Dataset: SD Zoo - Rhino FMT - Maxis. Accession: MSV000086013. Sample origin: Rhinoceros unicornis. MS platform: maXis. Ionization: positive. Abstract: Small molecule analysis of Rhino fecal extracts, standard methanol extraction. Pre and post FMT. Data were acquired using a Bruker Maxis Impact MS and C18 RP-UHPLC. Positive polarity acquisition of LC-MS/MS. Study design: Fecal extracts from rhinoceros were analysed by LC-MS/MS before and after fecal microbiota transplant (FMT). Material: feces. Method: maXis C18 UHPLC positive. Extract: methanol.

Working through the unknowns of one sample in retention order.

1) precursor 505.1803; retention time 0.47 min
253.0970 35
250.1608 40
234.0893 48
182.0827 36
159.0270 106
138.0483 105
137.0459 999 C5H5N4O+
136.0617 74
What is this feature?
Best ion formula, uncertain: C20H25N8O8+. Class: Purine nucleosides.
Structure candidates for C10H12N4O4 [2M+H]+, most likely first: Deoxyinosine, O=c1[nH]cnc2c1ncn2C1CC(O)C(CO)O1 30%; none of these 70%

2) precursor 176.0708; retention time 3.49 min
139.0223 38
131.0684 112
130.0656 999 C9H8N+ indolylmethyl (quinolinium)
103.0542 133 C8H7+ (loss of C2H3NO2)
What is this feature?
Likely Indole-3-acetic acid, O=C(O)Cc1c[nH]c2ccccc12 (C10H9NO2, [M+H]+). Class: Indoles and derivatives.
Structure candidates for C10H9NO2 [M+H]+, most likely first: Indole-3-acetic acid, O=C(O)Cc1c[nH]c2ccccc12 71%; none of these 29%

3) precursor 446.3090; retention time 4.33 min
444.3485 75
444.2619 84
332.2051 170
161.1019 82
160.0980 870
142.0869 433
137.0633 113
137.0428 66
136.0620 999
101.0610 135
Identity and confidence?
Small ions: 142.0869 C7H12NO2+, 136.0620 C5H6N5+. Possible markers: 136.0620 (protonated adenine). No confident formula. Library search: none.

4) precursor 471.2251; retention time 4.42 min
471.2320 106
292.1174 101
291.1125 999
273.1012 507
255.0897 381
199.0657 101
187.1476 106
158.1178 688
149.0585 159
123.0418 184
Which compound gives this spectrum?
Small ions: 158.1178 C8H16NO2+. No confident formula. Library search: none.

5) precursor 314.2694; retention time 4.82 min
314.2666 84 precursor
175.0295 76
172.1335 554 C9H18NO2+ (loss of C9H18O)
155.1246 109
154.1235 939 C9H16NO+ (loss of C9H20O2)
143.1621 141
142.1596 999 C9H20N+ (loss of C9H16O3)
137.0981 67
123.0839 66
83.0873 71
What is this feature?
The ion is C18H36NO3+. A better scan would help confirm this.

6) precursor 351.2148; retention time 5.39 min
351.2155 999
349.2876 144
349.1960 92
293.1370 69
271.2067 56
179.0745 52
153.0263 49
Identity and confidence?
The ion is C18H32NaO5+. This ion alone may not settle the call.

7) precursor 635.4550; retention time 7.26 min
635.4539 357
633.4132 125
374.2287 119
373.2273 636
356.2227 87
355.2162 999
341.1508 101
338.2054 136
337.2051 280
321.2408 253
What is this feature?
No confident formula. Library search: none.

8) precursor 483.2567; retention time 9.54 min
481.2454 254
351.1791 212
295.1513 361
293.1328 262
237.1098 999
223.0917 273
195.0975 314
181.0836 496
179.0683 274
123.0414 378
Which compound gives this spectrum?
No confident formula. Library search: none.
